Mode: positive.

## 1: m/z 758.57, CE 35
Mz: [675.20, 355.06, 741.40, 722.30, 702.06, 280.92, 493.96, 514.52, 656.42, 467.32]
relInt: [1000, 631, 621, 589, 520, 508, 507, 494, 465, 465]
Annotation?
Ion formula probably C42H81NO8P+. The call may need more than this one scan. It comes off at 5473 s.

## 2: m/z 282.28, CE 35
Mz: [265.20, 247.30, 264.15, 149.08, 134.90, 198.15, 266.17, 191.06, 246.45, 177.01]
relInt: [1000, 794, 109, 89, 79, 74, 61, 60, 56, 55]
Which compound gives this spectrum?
Ion formula probably C18H36NO+. The call may need more than this one scan. It comes off at 5526 s.

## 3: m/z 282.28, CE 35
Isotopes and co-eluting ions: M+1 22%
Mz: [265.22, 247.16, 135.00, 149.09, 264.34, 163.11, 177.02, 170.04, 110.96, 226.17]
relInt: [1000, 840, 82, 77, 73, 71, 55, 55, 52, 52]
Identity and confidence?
Ion formula probably C18H36NO+. The call may need more than this one scan. It comes off at 5359 s.

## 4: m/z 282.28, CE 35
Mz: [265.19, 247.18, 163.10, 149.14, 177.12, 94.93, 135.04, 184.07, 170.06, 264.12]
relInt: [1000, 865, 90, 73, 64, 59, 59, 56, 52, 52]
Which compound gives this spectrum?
Ion formula probably C18H36NO+. The call may need more than this one scan. It comes off at 5446 s.

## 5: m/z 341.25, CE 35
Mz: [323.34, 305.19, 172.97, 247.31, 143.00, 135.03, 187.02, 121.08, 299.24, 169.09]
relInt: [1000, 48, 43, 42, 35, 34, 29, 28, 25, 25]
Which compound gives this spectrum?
Ion formula probably C23H33O2+. The call may need more than this one scan. It comes off at 5473 s.

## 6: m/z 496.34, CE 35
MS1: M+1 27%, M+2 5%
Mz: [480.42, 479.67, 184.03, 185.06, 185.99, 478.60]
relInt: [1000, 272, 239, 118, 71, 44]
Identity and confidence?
Ion formula probably C24H51NO7P+. The call may need more than this one scan. It comes off at 5388 s.

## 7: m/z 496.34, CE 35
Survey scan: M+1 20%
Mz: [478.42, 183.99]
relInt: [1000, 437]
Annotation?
Ion formula probably C24H51NO7P+. The call may need more than this one scan. It comes off at 5501 s.

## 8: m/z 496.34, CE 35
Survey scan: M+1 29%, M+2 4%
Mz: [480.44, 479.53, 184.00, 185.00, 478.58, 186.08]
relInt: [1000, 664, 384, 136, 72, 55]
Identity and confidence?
Ion formula probably C24H51NO7P+. The call may need more than this one scan. It comes off at 5363 s.

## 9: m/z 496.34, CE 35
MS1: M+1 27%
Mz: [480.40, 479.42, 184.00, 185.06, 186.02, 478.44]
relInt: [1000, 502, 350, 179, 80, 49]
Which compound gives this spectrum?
Ion formula probably C24H51NO7P+. The call may need more than this one scan. It comes off at 5414 s.

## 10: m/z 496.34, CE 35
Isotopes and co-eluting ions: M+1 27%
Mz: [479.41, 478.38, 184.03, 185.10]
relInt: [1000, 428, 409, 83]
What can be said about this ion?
Ion formula probably C24H51NO7P+. The call may need more than this one scan. It comes off at 5418 s.

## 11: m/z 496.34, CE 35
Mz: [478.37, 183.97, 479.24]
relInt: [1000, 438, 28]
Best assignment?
Ion formula probably C24H51NO7P+. The call may need more than this one scan. It comes off at 5341 s.

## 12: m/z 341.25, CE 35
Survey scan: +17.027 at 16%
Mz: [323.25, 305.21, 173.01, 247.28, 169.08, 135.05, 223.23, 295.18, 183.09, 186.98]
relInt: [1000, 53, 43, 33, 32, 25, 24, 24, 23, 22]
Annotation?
Ion formula probably C23H33O2+. The call may need more than this one scan. It comes off at 5510 s.

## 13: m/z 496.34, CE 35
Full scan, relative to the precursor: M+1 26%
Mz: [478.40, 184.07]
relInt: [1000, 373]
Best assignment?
Ion formula probably C24H51NO7P+. The call may need more than this one scan. It comes off at 5505 s.

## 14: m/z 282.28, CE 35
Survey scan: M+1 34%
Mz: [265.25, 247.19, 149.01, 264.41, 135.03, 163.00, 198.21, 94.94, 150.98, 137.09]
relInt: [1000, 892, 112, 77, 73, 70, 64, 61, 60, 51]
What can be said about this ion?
Ion formula probably C18H36NO+. The call may need more than this one scan. It comes off at 5363 s.

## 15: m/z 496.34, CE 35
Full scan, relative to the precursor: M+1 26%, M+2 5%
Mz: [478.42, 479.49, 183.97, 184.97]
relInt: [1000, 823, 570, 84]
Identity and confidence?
Ion formula probably C24H51NO7P+. The call may need more than this one scan. It comes off at 5383 s.

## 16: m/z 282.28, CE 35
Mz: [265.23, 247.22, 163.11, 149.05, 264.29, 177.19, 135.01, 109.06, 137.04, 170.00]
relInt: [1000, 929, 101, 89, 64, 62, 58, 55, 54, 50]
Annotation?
Ion formula probably C18H36NO+. The call may need more than this one scan. It comes off at 5497 s.

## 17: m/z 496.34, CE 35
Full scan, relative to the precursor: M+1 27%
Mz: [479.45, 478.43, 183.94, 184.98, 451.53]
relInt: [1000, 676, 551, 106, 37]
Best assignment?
Ion formula probably C24H51NO7P+. The call may need more than this one scan. It comes off at 5460 s.

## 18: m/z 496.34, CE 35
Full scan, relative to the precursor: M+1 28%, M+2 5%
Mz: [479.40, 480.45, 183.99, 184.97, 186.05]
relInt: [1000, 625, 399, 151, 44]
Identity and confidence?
Ion formula probably C24H51NO7P+. The call may need more than this one scan. It comes off at 5393 s.

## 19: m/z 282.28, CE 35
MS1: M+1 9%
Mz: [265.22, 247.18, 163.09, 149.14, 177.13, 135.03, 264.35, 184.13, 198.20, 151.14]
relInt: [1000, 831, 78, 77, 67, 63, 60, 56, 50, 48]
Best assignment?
Ion formula probably C18H36NO+. The call may need more than this one scan. It comes off at 5451 s.

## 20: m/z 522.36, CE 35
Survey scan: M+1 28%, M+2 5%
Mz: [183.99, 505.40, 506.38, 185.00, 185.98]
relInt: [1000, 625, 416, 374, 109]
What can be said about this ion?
Ion formula probably C26H53NO7P+. The call may need more than this one scan. It comes off at 5419 s.

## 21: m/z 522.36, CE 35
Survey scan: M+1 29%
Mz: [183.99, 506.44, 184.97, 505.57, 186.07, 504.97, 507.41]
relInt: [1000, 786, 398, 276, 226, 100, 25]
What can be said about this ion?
Ion formula probably C26H53NO7P+. The call may need more than this one scan. It comes off at 5465 s.

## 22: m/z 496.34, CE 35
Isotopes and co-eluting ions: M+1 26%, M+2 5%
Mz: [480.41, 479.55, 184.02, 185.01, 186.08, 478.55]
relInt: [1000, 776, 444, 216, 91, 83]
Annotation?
Ion formula probably C24H51NO7P+. The call may need more than this one scan. It comes off at 5383 s.

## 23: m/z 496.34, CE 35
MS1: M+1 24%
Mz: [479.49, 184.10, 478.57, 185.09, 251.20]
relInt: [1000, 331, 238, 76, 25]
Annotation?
Ion formula probably C24H51NO7P+. The call may need more than this one scan. It comes off at 5489 s.

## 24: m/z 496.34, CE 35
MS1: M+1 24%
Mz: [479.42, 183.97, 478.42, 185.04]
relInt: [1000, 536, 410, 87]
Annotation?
Ion formula probably C24H51NO7P+. The call may need more than this one scan. It comes off at 5451 s.

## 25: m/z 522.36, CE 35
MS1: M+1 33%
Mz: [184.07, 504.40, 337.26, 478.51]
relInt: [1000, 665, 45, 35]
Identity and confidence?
Ion formula probably C26H53NO7P+. The call may need more than this one scan. Estimated probability 0.78. It comes off at 5384 s.

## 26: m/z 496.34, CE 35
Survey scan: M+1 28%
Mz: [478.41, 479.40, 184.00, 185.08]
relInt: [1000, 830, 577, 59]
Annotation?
Ion formula probably C24H51NO7P+. The call may need more than this one scan. It comes off at 5378 s.

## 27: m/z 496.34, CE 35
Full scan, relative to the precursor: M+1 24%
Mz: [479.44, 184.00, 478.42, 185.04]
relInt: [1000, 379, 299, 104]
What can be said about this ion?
Ion formula probably C24H51NO7P+. The call may need more than this one scan. It comes off at 5347 s.

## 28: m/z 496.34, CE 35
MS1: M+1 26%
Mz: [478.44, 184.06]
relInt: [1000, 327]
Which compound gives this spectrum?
Ion formula probably C24H51NO7P+. The call may need more than this one scan. It comes off at 5529 s.

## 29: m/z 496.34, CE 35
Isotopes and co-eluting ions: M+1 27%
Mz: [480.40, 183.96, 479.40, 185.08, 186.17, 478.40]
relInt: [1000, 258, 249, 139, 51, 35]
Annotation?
Ion formula probably C24H51NO7P+. The call may need more than this one scan. It comes off at 5355 s.

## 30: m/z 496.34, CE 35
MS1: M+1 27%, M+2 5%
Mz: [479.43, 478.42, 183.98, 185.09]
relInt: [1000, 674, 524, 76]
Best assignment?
Ion formula probably C24H51NO7P+. The call may need more than this one scan. It comes off at 5423 s.

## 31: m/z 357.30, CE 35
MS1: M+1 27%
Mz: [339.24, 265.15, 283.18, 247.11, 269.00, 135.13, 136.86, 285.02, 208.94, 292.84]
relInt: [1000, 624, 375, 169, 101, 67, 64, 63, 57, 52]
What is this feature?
Ion formula probably C21H41O4+. The call may need more than this one scan. It comes off at 5523 s.

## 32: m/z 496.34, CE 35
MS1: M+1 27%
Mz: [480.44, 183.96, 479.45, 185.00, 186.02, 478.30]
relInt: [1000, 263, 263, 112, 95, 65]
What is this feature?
Ion formula probably C24H51NO7P+. The call may need more than this one scan. It comes off at 5358 s.

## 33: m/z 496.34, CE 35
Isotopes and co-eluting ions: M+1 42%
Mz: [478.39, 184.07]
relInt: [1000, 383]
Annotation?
Ion formula probably C24H51NO7P+. The call may need more than this one scan. It comes off at 5533 s.

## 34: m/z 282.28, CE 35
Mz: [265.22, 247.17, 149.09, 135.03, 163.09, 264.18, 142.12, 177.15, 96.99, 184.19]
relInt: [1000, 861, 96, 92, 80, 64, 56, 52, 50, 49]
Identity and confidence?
Ion formula probably C18H36NO+. The call may need more than this one scan. It comes off at 5491 s.

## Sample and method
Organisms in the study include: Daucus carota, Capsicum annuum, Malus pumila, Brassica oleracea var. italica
Instrument: LTQ-FT (Thermo Fisher Scientific)
Run details: organism: Citrus unshiu; isolate: KDRI2022_SE62_KP010; tissue: peeled fruit
Data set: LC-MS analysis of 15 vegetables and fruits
